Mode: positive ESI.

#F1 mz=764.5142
STRONG: 184.072 [C5H15NO4P+]; 623.497; 624.502 | WEAK: 85.100; 86.096; 95.085; 109.102; 117.071; 121.099; 123.117; 124.999; 146.981; 161.129; 164.006; 185.077; 186.075; 239.235; 282.279; 308.294; 310.308; 313.276; 339.282; 354.277; 385.270; 459.242; 563.534; 577.515; 578.515; 625.505; 707.497; 708.506; 709.509 [C41H74O7P+ (C2HNO lost)]; 710.511; 761.579; 761.645; 762.646
ID: Best ion formula, uncertain: C43H75NO8P+. A better scan would help confirm this. Retention 520 s.

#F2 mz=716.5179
STRONG: 575.500 [C37H67O4+ (C2H8NO4P lost)]; 576.503 | WEAK: 81.070; 85.102; 95.086 [C7H11+]; 97.101; 109.101; 121.101; 123.117; 133.101; 135.116; 137.132; 149.132; 175.147; 184.073 [C5H15NO4P+]; 239.236 [C16H31O+]; 245.225; 263.235 [C18H31O+]; 282.278; 306.278 [C20H36NO+]; 313.273; 337.272; 577.507; 578.512
ID: Best ion formula, uncertain: C39H75NO8P+. A better scan would help confirm this. Retention 575 s.

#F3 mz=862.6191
STRONG: 264.268 [C18H34N+]; 520.505 [C34H66NO2+]; 521.509 | WEAK: 252.268 [C17H34N+]; 253.271; 256.262; 265.271; 266.275; 282.278 [C18H36NO+]; 283.281; 490.496; 491.498; 502.495 [C34H64NO+]; 503.498; 504.510; 522.512; 682.557; 844.609 [C46H86NO12+ (H2O lost)]; 845.612; 846.615
ID: Likely the lipid Hex2Cer 34:1;O2 (C46H87NO13, [M+H]+). Retention 567 s.

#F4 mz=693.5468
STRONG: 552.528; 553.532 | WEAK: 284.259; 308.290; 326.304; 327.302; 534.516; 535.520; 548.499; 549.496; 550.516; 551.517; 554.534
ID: Reads as inorganic or metal-containing ion. Retention 441 s.

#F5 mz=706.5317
STRONG: 184.071 [C5H15NO4P+]; 564.529 | WEAK: 124.999; 185.075; 186.076; 280.301; 322.309; 339.292; 340.287; 340.318; 546.514; 565.531; 566.542; 567.546; 706.532 [precursor]
ID: Ion C38H77NO8P+, likely [M+H]+ of C38H76NO8P; structure open. Retention 477 s.

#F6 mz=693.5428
STRONG: 552.526; 553.529 | WEAK: 184.072; 266.282; 284.287; 288.915; 308.293 [C20H38NO+]; 326.304 [C20H40NO2+]; 327.302; 340.310; 534.509; 535.516; 550.515; 551.509; 554.536
ID: Tentatively the lipid PE-Cer 35:0;O3 (C37H77N2O7P, [M+H]+). Retention 403 s.

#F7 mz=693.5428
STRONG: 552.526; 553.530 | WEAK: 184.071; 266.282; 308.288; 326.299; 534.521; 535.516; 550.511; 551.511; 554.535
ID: Reads as inorganic or metal-containing ion. Retention 400 s.

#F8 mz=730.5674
STRONG: 184.072 [C5H15NO4P+]; 339.287 [C21H39O3+] | WEAK: 86.097; 95.085; 109.100; 121.100; 124.998; 135.116; 137.132; 185.076; 247.240; 265.251; 294.314; 307.297 [C21H39O+]; 308.297; 340.290; 341.292; 367.318; 392.290 [C20H43NO4P+]; 393.295; 466.324; 587.499; 588.501; 589.548; 590.551; 591.564; 592.566
ID: Best ion formula, uncertain: C41H81NO7P+. Retention 533 s.

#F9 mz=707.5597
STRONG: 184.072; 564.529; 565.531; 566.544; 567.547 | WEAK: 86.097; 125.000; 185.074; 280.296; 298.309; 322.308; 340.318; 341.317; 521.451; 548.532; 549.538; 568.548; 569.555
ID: Best ion formula, uncertain: C38H78N2O7P+. The selected precursor is its M+2 isotope peak. Retention 485 s.

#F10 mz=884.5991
STRONG: 305.980; 884.601 [precursor] | WEAK: 86.096 [C5H12N+]; 93.068 [C7H9+]; 184.074; 283.017 [C15H8O4P+]; 289.981; 306.981; 307.974; 326.057; 365.105; 539.524 [C38H67O+]; 577.517; 578.516 [C36H68NO4+]; 599.494; 603.532; 605.547; 616.563; 627.522; 628.525; 702.674; 703.682; 713.488; 720.686; 738.498; 825.654; 881.506; 882.499; 882.693
ID: Ion C48H87NO11P+, likely [M+H]+ of C48H86NO11P; structure open. A better scan would help confirm this. Retention 569 s.

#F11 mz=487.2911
STRONG: 263.043; 319.106 [C17H20O4P+ (C12H24 lost)]; 375.168 [C21H28O4P+ (C8H16 lost)]; 376.172 | WEAK: 140.072; 264.051; 320.109; 431.229
ID: Best ion formula, uncertain: C29H44O4P+. A better scan would help confirm this. Retention 463 s.
Chance of each structure for C29H43O4P [M+H]+: CC(C)(C)c1cc2c(c(C(C)(C)C)c1)OP(=O)(O)Oc1c(cc(C(C)(C)C)cc1C(C)(C)C)C2: 0.26 | none of these: 0.74

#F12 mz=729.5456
STRONG: 184.072; 588.527; 686.498; 729.543 [precursor] | WEAK: 120.963; 121.099; 125.001; 145.995; 146.980; 164.007 [C2H8NNaO4P+]; 185.076; 219.211; 299.255; 310.309; 311.255; 337.275; 339.283; 340.293; 362.298; 367.320; 418.264; 421.217; 547.469; 548.462; 566.550; 586.506; 589.533; 590.532; 591.532; 606.536; 607.537; 667.483; 684.488; 687.508 [C35H73N2NaO7P+ (C3H6 lost)]; 688.509; 727.527
ID: Best ion formula, uncertain: C38H79N2NaO7P+. This ion alone may not settle the call. Retention 494 s.

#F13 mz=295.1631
STRONG: 86.096 [C5H12N+]; 110.070; 120.080 [C8H10N+ (C7H13NO4 lost)]; 136.075 [C8H10NO+ (C7H13NO3 lost)] | WEAK: 70.065 [C4H8N+]; 84.080 [C5H10N+]; 93.043 [C5H5N2+]; 103.055 [C8H7+ (C7H16N2O4 lost)]; 107.048 [C7H7O+ (C8H16N2O3 lost)]; 119.048 [C8H7O+ (C7H16N2O3 lost)]; 121.083; 123.043 [C7H7O2+ (C8H16N2O2 lost)]; 129.102 [C6H13N2O+ (C9H10O3 lost)]; 130.048 [C5H8NO3+ (C10H15NO lost)]; 131.003; 131.049 [C9H7O+ (C6H16N2O3 lost)]; 147.042 [C9H7O2+ (C6H16N2O2 lost)]; 165.053 [C9H9O3+ (C6H14N2O lost)]; 166.084 [C9H12NO2+ (C6H11NO2 lost)]; 182.080 [C9H12NO3+ (C6H11NO lost)]; 186.090 [C12H12NO+ (C3H11NO3 lost)]; 232.096 [C13H14NO3+ (C2H9NO lost)]
ID: [M+H]+ of C15H22N2O4; a weak lead is H-Leu-Tyr-OH, CC(C)CC(N)C(=O)NC(Cc1ccc(O)cc1)C(=O)O or something close to it. Retention 145 s.
Chance of each structure for C15H22N2O4 [M+H]+: H-Leu-Tyr-OH, CC(C)CC(N)C(=O)NC(Cc1ccc(O)cc1)C(=O)O: 0.52 | Ile-Tyr, CCC(C)C(N)C(=O)NC(Cc1ccc(O)cc1)C(=O)O: 0.09 | none of these: 0.39

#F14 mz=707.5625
STRONG: 184.072 [C5H15NO4P+]; 564.529; 566.545; 567.548 | WEAK: 185.075; 186.076; 280.295; 298.307; 322.308 [C21H40NO+]; 340.318 [C21H42NO2+]; 341.316; 548.534; 549.543; 565.533; 568.551
ID: Best ion formula, uncertain: C38H80N2O7P+. A better scan would help confirm this. Retention 486 s.

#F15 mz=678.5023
STRONG: 184.073 [C5H15NO4P+]; 537.485 [C34H65O4+ (C2H8NO4P lost)]; 538.489; 662.673 | WEAK: 85.101 [C6H13+]; 97.101; 109.101 [C8H13+]; 123.116 [C9H15+]; 125.133 [C9H17+]; 138.057 [C7H8NO2+]; 151.150; 239.238 [C16H31O+]; 252.266 [C17H34N+]; 264.267 [C18H34N+]; 265.273; 266.286 [C18H36N+]; 268.263 [C17H34NO+]; 269.266; 282.275; 284.292; 292.293; 294.319; 300.260; 310.311; 312.325 [C20H42NO+]; 313.278; 368.386; 536.553; 539.489; 540.498; 585.525; 645.674; 660.668; 663.688; 675.531; 676.517
ID: Best ion formula, uncertain: C36H73NO8P+. Retention 576 s.

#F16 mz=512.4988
STRONG: 256.261 [C16H34NO+]; 257.264; 283.262 [C18H35O2+]; 512.500 [precursor] | WEAK: 88.074; 184.069; 228.231 [C14H30NO+]; 274.272 [C16H36NO2+]; 284.267; 311.291 [C20H39O2+]
ID: The ion is C32H66NO3+. A better scan would help confirm this. Retention 532 s.

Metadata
Sample origin: Homo sapiens
Acquired on: maXis
Preparation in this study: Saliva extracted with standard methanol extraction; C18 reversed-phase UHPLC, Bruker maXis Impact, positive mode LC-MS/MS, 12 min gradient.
Extract: methanol
Time: time point 3
Material: saliva
Project: SEED - Saliva Metabolomics
MassIVE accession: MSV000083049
